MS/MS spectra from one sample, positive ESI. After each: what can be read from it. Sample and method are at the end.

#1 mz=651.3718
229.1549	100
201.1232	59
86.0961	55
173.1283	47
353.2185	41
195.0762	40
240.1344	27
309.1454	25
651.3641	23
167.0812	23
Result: Small ions: 86.0961 C5H12N+. Possible markers: 86.0961 (leucine or isoleucine immonium). Elutes at 4.1 min.

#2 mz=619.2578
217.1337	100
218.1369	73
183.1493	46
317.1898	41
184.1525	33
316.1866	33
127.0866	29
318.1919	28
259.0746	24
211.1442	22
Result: Small ions: 127.0866 C6H11N2O+. Elutes at 4.4 min.

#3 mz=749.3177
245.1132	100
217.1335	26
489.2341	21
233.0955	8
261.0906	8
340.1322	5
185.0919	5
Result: Ranked ion formulas (unconfirmed): C29H53N2O20+ (100% of fragment height). Elutes at 4.4 min.

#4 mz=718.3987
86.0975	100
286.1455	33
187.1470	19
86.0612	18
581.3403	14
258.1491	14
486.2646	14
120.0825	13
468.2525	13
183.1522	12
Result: Not annotated. Elutes at 4.3 min.

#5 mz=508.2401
120.0809	100	C8H10N+
86.0965	89	C5H12N+
281.1138	35	C13H17N2O5+
228.1347	18	C10H18N3O3+
200.1396	8	C9H18N3O2+
347.2076	7
233.1653	7	C14H21N2O+
70.0652	6	C4H8N+
72.0809	5	C4H10N+
129.1024	5	C6H13N2O+
Result: Ion C23H34N5O8+, likely [M+H]+ of C23H33N5O8; structure open. Confidence 0.84. Elutes at 4.2 min.
Ranked candidates for C23H33N5O8 [M+H]+: 0.20 Asn-Leu-Phe-Asp, CC(C)CC(NC(=O)C(N)CC(N)=O)C(=O)NC(Cc1ccccc1)C(=O)NC(CC(=O)O)C(=O)O | 0.04 CC(C)CC(N)C(=O)NC(CC(N)=O)C(=O)NC(Cc1ccccc1)C(=O)NC(CC(=O)O)C(=O)O (in silico) | 0.76 not listed

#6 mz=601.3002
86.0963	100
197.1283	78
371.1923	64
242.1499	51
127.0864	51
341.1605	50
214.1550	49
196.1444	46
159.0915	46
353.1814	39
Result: Small ions: 159.0915 C10H11N2+, 127.0864 C6H11N2O+, 86.0963 C5H12N+. Possible markers: 159.0915 (tryptophan immonium), 86.0963 (leucine or isoleucine immonium). Elutes at 4.4 min.

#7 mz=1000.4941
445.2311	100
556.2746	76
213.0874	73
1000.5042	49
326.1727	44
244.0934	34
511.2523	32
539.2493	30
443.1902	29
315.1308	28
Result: Unknown. Elutes at 4.3 min.

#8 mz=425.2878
140.0819	100	C6H10N3O+
139.0979	39	C6H11N4+
98.0599	36	C5H8NO+
70.0650	32	C4H8N+
86.0963	12	C5H12N+
425.2889	6	C20H37N6O4+ precursor
Result: Ion formula probably C20H37N6O4+. This ion alone may not settle the call. Confidence 0.79. Elutes at 4.3 min.

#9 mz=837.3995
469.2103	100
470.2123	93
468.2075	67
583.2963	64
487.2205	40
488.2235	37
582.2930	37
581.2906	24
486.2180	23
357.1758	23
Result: Unassigned. Elutes at 4.1 min.

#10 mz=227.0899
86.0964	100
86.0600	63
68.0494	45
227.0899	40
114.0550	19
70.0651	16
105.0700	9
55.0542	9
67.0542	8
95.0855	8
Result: Small ions: 105.0700 C8H9+, 95.0855 C7H11+, 86.0600 C4H8NO+, 70.0651 C4H8N+, 68.0494 C4H6N+, 67.0542 C5H7+, 55.0542 C4H7+. Possible markers: 70.0651 (proline immonium). Elutes at 4.4 min.

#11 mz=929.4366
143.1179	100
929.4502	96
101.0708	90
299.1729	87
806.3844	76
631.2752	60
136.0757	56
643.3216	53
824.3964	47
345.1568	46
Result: Small ions: 143.1179 C7H15N2O+, 136.0757 C8H10NO+, 101.0708 C4H9N2O+. Possible markers: 136.0757 (tyrosine immonium). Elutes at 4.0 min.

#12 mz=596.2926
525.3082	100
86.0961	89	C5H12N+
128.1067	74	C7H14NO+
284.1609	63	C13H22N3O4+
120.0805	33	C8H10N+
378.2567	32
227.1391	31	C11H19N2O3+
424.2621	31
242.1502	29	C11H20N3O3+
481.2824	28
Result: Ion formula probably C27H42N5O10+. This scan alone may not settle the call. Confidence 0.68. Elutes at 4.4 min.
Ranked candidates for C27H41N5O10 [M+H]+: 0.12 CC(C)C(NC(=O)C(N)CCC(=O)O)C(=O)NC(C(=O)NC(C(=O)NC(Cc1ccccc1)C(=O)O)C(C)O)C(C)O (in silico) | 0.88 not listed

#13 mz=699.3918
245.1133	100	C10H17N2O5+
243.1341	81
356.2175	44	C17H30N3O5+
86.0964	33	C5H12N+
215.1391	27	C10H19N2O3+
455.2851	17
427.2910	9
185.1649	6	C10H21N2O+
342.2021	6	C16H28N3O5+
344.1811	5	C15H26N3O6+
Result: Ion formula probably C32H55N6O11+. Confidence 0.73. Elutes at 4.3 min.
Ranked candidates for C32H54N6O11 [M+H]+: 0.11 CCC(C)C(N)C(=O)NC(CCC(=O)O)C(=O)NC(C(=O)NC(C(=O)N1CCCC1C(=O)NC(CCC(=O)O)C(=O)O)C(C)C)C(C)CC (in silico) | 0.89 not listed

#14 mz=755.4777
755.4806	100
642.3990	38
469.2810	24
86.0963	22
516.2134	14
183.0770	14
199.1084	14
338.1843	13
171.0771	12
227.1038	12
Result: Small ions: 86.0963 C5H12N+. Possible markers: 86.0963 (leucine or isoleucine immonium). Elutes at 4.0 min.

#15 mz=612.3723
129.1014	100	C6H13N2O+
612.3715	23	C28H50N7O8+ precursor
84.0801	21	C5H10N+
523.3234	18	C25H43N6O6+
86.0957	12	C5H12N+
505.3129	8	C25H41N6O5+
242.1857	8	C12H24N3O2+
410.2398	6	C19H32N5O5+
495.3290	5	C24H43N6O5+
331.2337	4	C15H31N4O4+
Result: Ion formula probably C28H50N7O8+. This ion alone may not settle the call. Confidence 0.56. Elutes at 4.1 min.

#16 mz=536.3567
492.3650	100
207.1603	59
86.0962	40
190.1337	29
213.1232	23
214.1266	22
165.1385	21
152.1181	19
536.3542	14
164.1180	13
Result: Losses from the precursor: CO2 to 492.3650. Small ions: 165.1385 C10H17N2+, 164.1180 C9H14N3+, 152.1181 C8H14N3+, 86.0962 C5H12N+. Possible markers: 86.0962 (leucine or isoleucine immonium). Elutes at 4.2 min.

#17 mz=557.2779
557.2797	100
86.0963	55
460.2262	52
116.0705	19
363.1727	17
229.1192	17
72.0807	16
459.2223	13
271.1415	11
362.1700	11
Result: Small ions: 116.0705 C5H10NO2+, 86.0963 C5H12N+, 72.0807 C4H10N+. Possible markers: 86.0963 (leucine or isoleucine immonium). Elutes at 4.1 min.

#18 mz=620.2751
245.1124	100	C10H17N2O5+
376.1689	40
120.0798	29	C8H10N+
217.1327	14	C13H17N2O+
392.1812	14
342.1652	14	C15H24N3O6+
104.0519	11	C4H10NS+
201.1045	11
86.0956	9	C5H12N+
620.2812	9	C29H42N5O8S+ precursor
Result: Ion formula probably C29H42N5O8S+. Class: Polypeptides. Confidence 0.64. Elutes at 4.2 min.
Ranked candidates for C29H41N5O8S [M+H]+: 0.11 CSCCC(N)C(=O)N1CCCC1C(=O)NC(Cc1ccccc1)C(=O)NC(CCC(=O)O)C(=O)N1CCCC1C(=O)O (in silico) | 0.03 CSCCC(NC(=O)C(Cc1ccccc1)NC(=O)C1CCCN1)C(=O)N1CCCC1C(=O)NC(CCC(=O)O)C(=O)O (in silico) | 0.86 not listed

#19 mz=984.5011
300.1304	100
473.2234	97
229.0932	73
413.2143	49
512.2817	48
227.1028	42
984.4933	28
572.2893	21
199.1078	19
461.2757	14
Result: No confident match or formula. Elutes at 4.4 min.

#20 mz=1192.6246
245.1140	100
489.2357	47
659.3419	38
217.1341	19	C13H17N2O+
415.2361	11
171.0765	6	C7H11N2O3+
387.2411	5	C10H31N10O6+
427.3043	5
268.1670	5
392.1836	4
Result: Ion C58H86N11O16+, likely [2M+NH4]+ of C29H41N5O8; structure open. This ion alone may not settle the call. Confidence 0.89. Elutes at 4.0 min.

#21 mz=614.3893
86.0965	100	C5H12N+
284.1972	76	C14H26N3O3+
129.1023	69	C6H13N2O+
199.1805	66	C11H23N2O+
227.1756	51	C12H23N2O2+
355.2698	40	C18H35N4O3+
313.1870	26
285.1925	25	C13H25N4O3+
157.0973	23	C7H13N2O2+
383.2654	22
Result: Ion formula probably C28H52N7O8+. Confidence 0.60. Elutes at 4.4 min.

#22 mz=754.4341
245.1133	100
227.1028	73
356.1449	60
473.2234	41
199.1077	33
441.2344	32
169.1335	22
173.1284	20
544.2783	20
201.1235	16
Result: Small ions: 173.1284 C8H17N2O2+, 169.1335 C9H17N2O+. Elutes at 4.3 min.

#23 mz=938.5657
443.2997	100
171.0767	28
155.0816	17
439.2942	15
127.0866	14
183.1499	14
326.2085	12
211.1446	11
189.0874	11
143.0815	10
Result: Small ions: 171.0767 C7H11N2O3+, 155.0816 C7H11N2O2+, 143.0815 C6H11N2O2+, 127.0866 C6H11N2O+. Elutes at 4.3 min.

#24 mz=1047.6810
169.1334	100	C9H17N2O+
312.1918	98
197.1283	94	C10H17N2O2+
524.3425	58
409.2811	57
310.2126	30	C16H28N3O3+
213.1597	21	C11H21N2O2+
116.0705	18	C5H10NO2+
185.1648	17	C10H21N2O+
381.2864	13	C20H37N4O3+
Result: [2M+H]+ of C26H45N5O6; a weak lead is CC(C)CC(NC(=O)C(N)C(C)C)C(=O)N1CCCC1C(=O)NC(C(=O)N1CCCC1C(=O)O)C(C)C or something close to it. Class: Polypeptides. This ion alone may not settle the call. Confidence 0.50. Elutes at 4.4 min.

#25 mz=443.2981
89.0596	100
133.0859	52
86.0963	45	C5H12N+
175.1190	32	C6H15N4O2+
443.2971	26	C20H39N6O5+ precursor
87.0440	11	C4H7O2+
158.0924	10	C6H12N3O2+
70.0651	10	C4H8N+
271.1766	8	C12H23N4O3+
156.1132	7	C7H14N3O+
Result: Ion formula probably C20H39N6O5+. Confidence 0.58. Elutes at 4.4 min.
Ranked candidates for C20H38N6O5 [M+H]+: 0.38 Leupeptin acid, CC(=O)NC(CC(C)C)C(=O)NC(CC(C)C)C(=O)NC(CCCN=C(N)N)C(=O)O | 0.62 not listed

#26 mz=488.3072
70.0655	100	C4H8N+
86.0969	94	C5H12N+
103.0396	72	C4H7O3+
72.0811	55	C4H10N+
89.0602	45	C4H9O2+
224.1051	35
133.0868	26
185.1664	24
143.1189	23
270.1841	21
Result: Ion C22H42N5O7+, likely [M+H]+ of C22H41N5O7; structure open. Class: Carboxylic acids and derivatives. This scan alone may not settle the call. Confidence 0.91. Elutes at 4.1 min.

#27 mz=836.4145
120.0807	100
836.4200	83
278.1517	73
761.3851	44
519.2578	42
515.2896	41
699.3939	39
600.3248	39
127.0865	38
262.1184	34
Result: Small ions: 127.0865 C6H11N2O+, 120.0807 C8H10N+. Possible markers: 120.0807 (phenylalanine immonium). Elutes at 4.3 min.

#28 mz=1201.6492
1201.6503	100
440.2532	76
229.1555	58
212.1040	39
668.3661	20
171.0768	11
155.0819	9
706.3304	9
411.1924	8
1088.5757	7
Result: Small ions: 155.0819 C7H11N2O2+. Elutes at 4.2 min.

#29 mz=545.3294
86.0963	100	C5H12N+
143.1180	71	C7H15N2O+
244.1302	67
159.1130	50	C7H15N2O2+
187.1080	27	C8H15N2O3+
189.1237	27	C8H17N2O3+
329.2199	26
72.0806	24	C4H10N+
120.0808	19	C8H10N+
357.2150	18	C18H31NO6+•
Result: Ion formula probably C24H45N6O8+. Confidence 0.55. Elutes at 4.4 min.

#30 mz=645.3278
340.1325	100
86.0963	60	C5H12N+
217.1368	56	C10H21N2OS+
183.1493	39	C10H19N2O+
104.0527	36	C4H10NS+
425.2219	34
343.1975	32
344.2005	30
447.2238	19
211.1441	18	C11H19N2O2+
Result: Ion C28H49N6O9S+, likely [M+H]+ of C28H48N6O9S; structure open. Class: Polypeptides. Confidence 0.90. Elutes at 4.3 min.
Ranked candidates for C28H48N6O9S [M+H]+: 0.30 CCC(C)C(NC(=O)C(CCSC)NC(=O)C1CCCN1C(=O)C(N)CCC(=O)O)C(=O)NCC(=O)NC(C(=O)O)C(C)C | 0.06 CSCCC(NC(=O)C1CCCN1C(=O)C(N)CCC(=O)O)C(=O)NC(CC(C)C)C(=O)NCC(=O)NC(C(=O)O)C(C)C (in silico) | 0.64 not listed

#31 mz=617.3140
233.1503	100
86.0963	81	C5H12N+
486.2213	66
183.1496	54	C10H19N2O+
155.0816	47	C7H11N2O2+
357.1780	45
339.1674	40
127.0866	38	C6H11N2O+
159.1130	34	C7H15N2O2+
468.2099	33	C20H30N5O8+
Result: Ion formula probably C26H45N6O11+. This spectrum alone may not be enough to confirm it. Confidence 0.67. Elutes at 4.0 min.

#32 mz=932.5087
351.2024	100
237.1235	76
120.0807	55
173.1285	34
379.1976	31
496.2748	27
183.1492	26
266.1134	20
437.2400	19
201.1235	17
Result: Small ions: 173.1285 C8H17N2O2+, 120.0807 C8H10N+. Possible markers: 120.0807 (phenylalanine immonium). Elutes at 4.2 min.

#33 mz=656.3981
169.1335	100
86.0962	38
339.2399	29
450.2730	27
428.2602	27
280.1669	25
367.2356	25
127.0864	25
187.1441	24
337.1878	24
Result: Small ions: 169.1335 C9H17N2O+, 127.0864 C6H11N2O+, 86.0962 C5H12N+. Possible markers: 86.0962 (leucine or isoleucine immonium). Elutes at 4.3 min.

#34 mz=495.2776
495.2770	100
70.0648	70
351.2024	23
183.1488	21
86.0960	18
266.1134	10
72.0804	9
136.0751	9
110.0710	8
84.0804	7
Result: Small ions: 110.0710 C5H8N3+, 86.0960 C5H12N+, 84.0804 C5H10N+, 72.0804 C4H10N+, 70.0648 C4H8N+. Possible markers: 86.0960 (leucine or isoleucine immonium), 70.0648 (proline immonium). Ranked ion formulas (unconfirmed): C19H39N6O9+ (97% of fragment height). Elutes at 4.2 min.

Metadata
Species: Burkholderia
Acquired on: Orbitrap ID-X
Extract: XAD resin
Medium: M20
Method: Orbitrap ID-X LC-MS/MS
Study: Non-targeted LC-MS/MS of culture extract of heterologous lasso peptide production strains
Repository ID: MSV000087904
